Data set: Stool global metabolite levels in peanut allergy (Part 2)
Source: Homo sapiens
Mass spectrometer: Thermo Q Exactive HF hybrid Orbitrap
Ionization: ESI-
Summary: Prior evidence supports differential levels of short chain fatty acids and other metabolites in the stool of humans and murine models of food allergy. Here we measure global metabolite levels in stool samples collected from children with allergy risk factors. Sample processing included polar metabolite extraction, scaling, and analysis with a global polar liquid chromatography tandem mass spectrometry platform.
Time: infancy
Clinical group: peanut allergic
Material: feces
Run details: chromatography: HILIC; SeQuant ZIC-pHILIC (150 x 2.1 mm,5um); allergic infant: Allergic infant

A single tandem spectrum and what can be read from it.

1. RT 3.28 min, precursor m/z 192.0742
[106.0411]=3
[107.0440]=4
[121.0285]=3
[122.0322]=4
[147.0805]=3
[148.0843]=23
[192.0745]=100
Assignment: Mass differences fit CO2 to 148.0843.
